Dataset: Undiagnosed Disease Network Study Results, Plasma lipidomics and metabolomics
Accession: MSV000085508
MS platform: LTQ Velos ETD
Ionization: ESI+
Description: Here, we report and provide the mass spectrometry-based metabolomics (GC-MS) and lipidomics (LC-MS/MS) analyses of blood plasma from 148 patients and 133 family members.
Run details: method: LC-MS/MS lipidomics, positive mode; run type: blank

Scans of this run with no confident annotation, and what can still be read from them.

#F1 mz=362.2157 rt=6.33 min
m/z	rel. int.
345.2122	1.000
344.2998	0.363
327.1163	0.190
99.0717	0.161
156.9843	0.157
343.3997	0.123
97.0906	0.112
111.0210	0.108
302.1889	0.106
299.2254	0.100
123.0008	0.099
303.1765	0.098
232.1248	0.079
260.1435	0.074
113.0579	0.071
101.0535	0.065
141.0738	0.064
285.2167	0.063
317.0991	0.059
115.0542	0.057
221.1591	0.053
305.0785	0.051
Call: Ion formula C17H32NO7+; adduct and structure open. A better scan would help confirm this. Some main peaks are unassigned, so the spectrum may be mixed.

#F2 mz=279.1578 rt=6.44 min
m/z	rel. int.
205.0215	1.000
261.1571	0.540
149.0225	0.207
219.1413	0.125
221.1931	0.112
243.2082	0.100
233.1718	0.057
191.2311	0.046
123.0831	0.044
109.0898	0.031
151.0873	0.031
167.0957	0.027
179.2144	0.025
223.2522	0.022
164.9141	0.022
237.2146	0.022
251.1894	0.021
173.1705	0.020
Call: Ion formula C16H23O4+; adduct and structure open. A better scan would help confirm this. Some main peaks are unassigned, so the spectrum may be mixed.

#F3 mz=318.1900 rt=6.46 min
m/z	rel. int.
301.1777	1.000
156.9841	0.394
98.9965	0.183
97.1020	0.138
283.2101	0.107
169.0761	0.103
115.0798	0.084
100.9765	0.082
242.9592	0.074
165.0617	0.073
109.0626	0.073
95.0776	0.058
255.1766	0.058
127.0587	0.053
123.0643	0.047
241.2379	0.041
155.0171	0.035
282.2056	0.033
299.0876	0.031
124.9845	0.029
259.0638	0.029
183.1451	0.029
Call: Ion formula C15H28NO6+; adduct and structure open. A better scan would help confirm this. Some main peaks are unassigned, so the spectrum may be mixed.

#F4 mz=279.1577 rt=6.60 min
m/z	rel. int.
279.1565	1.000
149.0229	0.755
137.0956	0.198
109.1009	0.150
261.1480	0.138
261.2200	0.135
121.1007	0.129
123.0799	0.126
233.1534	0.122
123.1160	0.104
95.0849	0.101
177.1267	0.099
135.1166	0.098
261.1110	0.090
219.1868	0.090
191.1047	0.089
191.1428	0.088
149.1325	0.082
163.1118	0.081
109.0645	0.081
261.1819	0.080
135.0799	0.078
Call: Neutral losses: H2O to 261.1480, CH2O2 to 233.1534. Formula candidates: C16H23O4+, score 0.86. The first would be C16H22O4 as [M+H]+. Assuming C16H23O4+: fragment formulas: 261.1480 C16H21O3+, 233.1534 C15H21O2+, 191.1428 C13H19O+, 177.1267 C12H17O+, 163.1118 C11H15O+, 149.1325 C11H17+, 149.0229 C8H5O3+, 137.0956 C9H13O+, 135.1166 C10H15+, 135.0799 C9H11O+, 123.1160 C9H15+, 123.0799 C8H11O+, 121.1007 C9H13+, 109.1009 C8H13+, 109.0645 C7H9O+, 95.0849 C7H11+. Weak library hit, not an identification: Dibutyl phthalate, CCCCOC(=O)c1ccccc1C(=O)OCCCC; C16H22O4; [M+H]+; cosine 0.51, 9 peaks.

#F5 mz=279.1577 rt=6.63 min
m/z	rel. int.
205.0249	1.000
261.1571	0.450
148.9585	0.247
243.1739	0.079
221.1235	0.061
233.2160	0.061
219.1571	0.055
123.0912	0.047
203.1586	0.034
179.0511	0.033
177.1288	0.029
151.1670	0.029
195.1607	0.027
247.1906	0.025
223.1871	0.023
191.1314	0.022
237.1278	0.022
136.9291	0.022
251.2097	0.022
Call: Ion formula C16H23O4+; adduct and structure open. A better scan would help confirm this. Some main peaks are unassigned, so the spectrum may be mixed.

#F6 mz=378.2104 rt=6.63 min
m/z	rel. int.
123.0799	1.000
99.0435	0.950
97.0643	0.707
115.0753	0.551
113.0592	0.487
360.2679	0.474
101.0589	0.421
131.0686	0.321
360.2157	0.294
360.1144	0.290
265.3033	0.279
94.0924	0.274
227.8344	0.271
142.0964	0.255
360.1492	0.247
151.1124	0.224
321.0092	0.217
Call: Low-mass fragments fit 151.1124 C10H15O+. Formula candidates: C17H32NO8+, score 0.26. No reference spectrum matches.

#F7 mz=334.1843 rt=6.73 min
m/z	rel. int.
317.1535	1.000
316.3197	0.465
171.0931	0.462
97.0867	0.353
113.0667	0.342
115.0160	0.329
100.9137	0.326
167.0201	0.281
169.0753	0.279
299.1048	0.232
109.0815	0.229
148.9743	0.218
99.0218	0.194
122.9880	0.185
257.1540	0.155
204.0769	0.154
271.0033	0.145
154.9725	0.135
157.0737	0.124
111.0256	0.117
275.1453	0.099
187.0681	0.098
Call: No formula scored well. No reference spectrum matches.

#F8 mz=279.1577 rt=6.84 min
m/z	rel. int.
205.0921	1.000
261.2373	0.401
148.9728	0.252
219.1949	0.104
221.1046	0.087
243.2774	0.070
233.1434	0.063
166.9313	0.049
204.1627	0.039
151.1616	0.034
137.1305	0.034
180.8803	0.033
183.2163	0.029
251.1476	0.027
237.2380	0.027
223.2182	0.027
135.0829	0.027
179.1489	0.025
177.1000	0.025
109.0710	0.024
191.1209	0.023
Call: Ion formula C16H23O4+; adduct and structure open. A better scan would help confirm this. Some main peaks are unassigned, so the spectrum may be mixed.

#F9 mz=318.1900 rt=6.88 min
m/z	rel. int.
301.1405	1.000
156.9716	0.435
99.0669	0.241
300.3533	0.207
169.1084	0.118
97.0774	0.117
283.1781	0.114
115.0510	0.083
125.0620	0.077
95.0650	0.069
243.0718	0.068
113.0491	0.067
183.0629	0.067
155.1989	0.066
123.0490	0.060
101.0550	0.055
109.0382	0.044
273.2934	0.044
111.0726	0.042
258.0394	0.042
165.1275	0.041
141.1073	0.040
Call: Ion formula C15H28NO6+; adduct and structure open. A better scan would help confirm this. Some main peaks are unassigned, so the spectrum may be mixed.

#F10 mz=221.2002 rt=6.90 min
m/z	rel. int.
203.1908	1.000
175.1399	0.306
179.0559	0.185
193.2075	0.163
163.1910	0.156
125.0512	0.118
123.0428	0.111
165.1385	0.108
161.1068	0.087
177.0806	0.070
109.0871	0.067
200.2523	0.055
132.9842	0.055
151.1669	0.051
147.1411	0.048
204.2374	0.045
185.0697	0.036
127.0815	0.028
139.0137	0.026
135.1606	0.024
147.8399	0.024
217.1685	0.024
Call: Neutral losses: H2O to 203.1908, C4H8 to 165.1385. Low-mass fragments fit 165.1385 C10H17N2+. No formula scored well. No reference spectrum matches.

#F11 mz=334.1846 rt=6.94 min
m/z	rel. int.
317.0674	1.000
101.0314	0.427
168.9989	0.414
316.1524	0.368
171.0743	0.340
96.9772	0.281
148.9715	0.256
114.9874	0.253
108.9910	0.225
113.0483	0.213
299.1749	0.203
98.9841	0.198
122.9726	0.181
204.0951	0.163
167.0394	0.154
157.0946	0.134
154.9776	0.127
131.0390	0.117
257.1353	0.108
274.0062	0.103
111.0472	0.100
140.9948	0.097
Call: Best ion formula, uncertain: C15H28NO7+. A better scan would help confirm this. Some main peaks are unassigned, so the spectrum may be mixed.

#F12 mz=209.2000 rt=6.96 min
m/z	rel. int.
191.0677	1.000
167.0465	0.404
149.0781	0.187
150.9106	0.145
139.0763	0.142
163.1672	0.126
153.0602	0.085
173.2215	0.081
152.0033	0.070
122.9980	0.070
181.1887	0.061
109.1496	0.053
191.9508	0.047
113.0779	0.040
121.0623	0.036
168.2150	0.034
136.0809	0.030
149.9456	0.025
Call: Reads as siloxane background ion. A better scan would help confirm this.

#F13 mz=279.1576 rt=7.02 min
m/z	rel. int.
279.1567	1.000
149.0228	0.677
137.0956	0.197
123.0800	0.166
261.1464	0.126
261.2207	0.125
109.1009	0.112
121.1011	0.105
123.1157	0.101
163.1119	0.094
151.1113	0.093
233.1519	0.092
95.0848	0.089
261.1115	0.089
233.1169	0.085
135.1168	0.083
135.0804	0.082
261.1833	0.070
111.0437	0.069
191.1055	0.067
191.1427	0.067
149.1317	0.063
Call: Likely formula C16H22O4 ([M+H]+, ion C16H23O4+).
Annotated peaks: 95.0848 C7H11+; 109.1009 C8H13+; 111.0437 C6H7O2+; 121.1011 C9H13+; 123.0800 C8H11O+; 123.1157 C9H15+; 135.0804 C9H11O+; 135.1168 C10H15+; 137.0956 C9H13O+; 149.0228 C8H5O3+; 149.1317 C11H17+; 151.1113 C10H15O+; 163.1119 C11H15O+; 191.1055 C12H15O2+ loss of C4H8O2; 191.1427 C13H19O+ loss of C3H4O3; 233.1169 C14H17O3+ loss of C2H6O; 233.1519 C15H21O2+ loss of CH2O2; 279.1567 C16H23O4+ precursor
Chance of each structure for C16H22O4 [M+H]+: Dibutyl phthalate, CCCCOC(=O)c1ccccc1C(=O)OCCCC (0.16); Octyl hydrogen phthalate, CCCCCCCCOC(=O)c1ccccc1C(=O)O (0.07); none of these (0.77)

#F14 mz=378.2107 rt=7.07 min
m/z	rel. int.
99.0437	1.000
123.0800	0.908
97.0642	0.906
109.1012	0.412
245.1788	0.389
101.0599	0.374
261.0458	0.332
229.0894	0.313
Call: Best ion formula, uncertain: C17H32NO8+. The call may need more than this one scan.
Annotated peaks: 97.0642 C6H9O+; 99.0437 C5H7O2+; 101.0599 C5H9O2+; 109.1012 C8H13+; 123.0800 C8H11O+; 245.1788 C16H23NO+•

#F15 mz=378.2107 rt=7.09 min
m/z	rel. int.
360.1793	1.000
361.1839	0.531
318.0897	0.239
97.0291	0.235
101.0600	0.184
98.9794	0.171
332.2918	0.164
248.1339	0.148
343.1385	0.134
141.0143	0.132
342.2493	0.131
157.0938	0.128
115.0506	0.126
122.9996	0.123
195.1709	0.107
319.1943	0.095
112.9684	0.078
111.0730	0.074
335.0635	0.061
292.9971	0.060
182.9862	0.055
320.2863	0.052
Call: Neutral losses: NH3 to 361.1839. Low-mass fragments fit 97.0291 C5H5O2+. No formula scored well. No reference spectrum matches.

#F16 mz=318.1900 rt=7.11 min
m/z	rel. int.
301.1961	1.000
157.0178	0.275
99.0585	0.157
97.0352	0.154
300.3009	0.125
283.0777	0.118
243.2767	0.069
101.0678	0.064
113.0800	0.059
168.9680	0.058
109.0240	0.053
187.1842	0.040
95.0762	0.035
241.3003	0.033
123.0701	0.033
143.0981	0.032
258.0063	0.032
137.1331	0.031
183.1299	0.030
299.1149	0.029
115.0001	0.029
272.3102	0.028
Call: Ion formula C15H28NO6+; adduct and structure open. A better scan would help confirm this. Some main peaks are unassigned, so the spectrum may be mixed.

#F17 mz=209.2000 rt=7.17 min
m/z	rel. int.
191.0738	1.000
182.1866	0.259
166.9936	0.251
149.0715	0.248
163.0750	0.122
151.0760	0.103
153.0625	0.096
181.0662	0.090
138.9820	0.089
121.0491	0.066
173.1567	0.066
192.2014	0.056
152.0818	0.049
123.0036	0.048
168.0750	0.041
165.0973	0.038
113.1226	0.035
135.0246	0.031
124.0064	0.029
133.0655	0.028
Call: Reads as siloxane background ion. A better scan would help confirm this.

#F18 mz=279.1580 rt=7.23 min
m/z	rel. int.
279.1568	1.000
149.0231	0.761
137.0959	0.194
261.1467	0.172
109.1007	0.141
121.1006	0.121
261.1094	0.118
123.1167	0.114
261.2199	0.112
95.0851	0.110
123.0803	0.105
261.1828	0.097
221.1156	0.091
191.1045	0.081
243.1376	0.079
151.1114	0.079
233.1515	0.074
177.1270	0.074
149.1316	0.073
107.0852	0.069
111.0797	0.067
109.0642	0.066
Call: Likely formula C16H22O4 ([M+H]+, ion C16H23O4+).
Annotated peaks: 95.0851 C7H11+; 107.0852 C8H11+; 109.0642 C7H9O+; 109.1007 C8H13+; 111.0797 C7H11O+; 121.1006 C9H13+; 123.0803 C8H11O+; 123.1167 C9H15+; 137.0959 C9H13O+; 149.0231 C8H5O3+; 149.1316 C11H17+; 151.1114 C10H15O+; 177.1270 C12H17O+; 221.1156 C13H17O3+ loss of C3H6O; 243.1376 C16H19O2+ loss of 2 H2O; 261.1467 C16H21O3+ loss of H2O; 279.1568 C16H23O4+ precursor
Chance of each structure for C16H22O4 [M+H]+: Dibutyl phthalate, CCCCOC(=O)c1ccccc1C(=O)OCCCC (0.30); Diisobutyl phthalate, CC(C)COC(=O)c1ccccc1C(=O)OCC(C)C (0.07); MEHP, CCCCC(CC)COC(=O)c1ccccc1C(=O)O (0.06); Octyl hydrogen phthalate, CCCCCCCCOC(=O)c1ccccc1C(=O)O (0.05); none of these (0.52)

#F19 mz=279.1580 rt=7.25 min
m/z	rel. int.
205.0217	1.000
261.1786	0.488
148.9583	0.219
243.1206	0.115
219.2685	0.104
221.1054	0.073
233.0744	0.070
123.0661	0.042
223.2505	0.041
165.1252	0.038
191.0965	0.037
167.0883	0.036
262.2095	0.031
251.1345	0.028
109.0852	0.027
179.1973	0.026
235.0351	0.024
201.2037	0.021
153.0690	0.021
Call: Ion formula C16H23O4+; adduct and structure open. A better scan would help confirm this. Some main peaks are unassigned, so the spectrum may be mixed.

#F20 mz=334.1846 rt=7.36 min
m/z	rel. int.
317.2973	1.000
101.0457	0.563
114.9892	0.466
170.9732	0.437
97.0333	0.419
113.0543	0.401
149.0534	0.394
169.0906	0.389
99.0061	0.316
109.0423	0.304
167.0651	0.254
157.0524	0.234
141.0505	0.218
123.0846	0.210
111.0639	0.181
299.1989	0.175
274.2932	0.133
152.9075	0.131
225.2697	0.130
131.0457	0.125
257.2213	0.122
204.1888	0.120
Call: Best ion formula, uncertain: C15H28NO7+. A better scan would help confirm this. Some main peaks are unassigned, so the spectrum may be mixed.

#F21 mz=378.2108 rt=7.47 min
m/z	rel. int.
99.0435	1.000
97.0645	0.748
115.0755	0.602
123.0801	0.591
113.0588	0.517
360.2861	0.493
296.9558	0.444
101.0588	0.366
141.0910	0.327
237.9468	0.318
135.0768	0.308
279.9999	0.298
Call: Best ion formula, uncertain: C17H32NO8+. The call may need more than this one scan.
Annotated peaks: 97.0645 C6H9O+; 99.0435 C5H7O2+; 101.0588 C5H9O2+; 113.0588 C6H9O2+; 115.0755 C6H11O2+; 123.0801 C8H11O+; 141.0910 C8H13O2+
Chance of each structure for C17H28O8 [M+NH4]+: C(OCC(COCC1CO1)(COCC1CO1)COCC1CO1)C1CO1 (0.11); none of these (0.89)

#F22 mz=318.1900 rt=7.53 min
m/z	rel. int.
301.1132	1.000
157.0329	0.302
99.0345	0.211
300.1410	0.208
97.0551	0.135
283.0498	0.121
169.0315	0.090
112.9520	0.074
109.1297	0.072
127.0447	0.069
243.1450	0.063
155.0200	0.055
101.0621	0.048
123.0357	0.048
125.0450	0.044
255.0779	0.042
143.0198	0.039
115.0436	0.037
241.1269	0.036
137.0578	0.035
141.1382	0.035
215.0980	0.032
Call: Ion formula C15H28NO6+; adduct and structure open. A better scan would help confirm this. Some main peaks are unassigned, so the spectrum may be mixed.
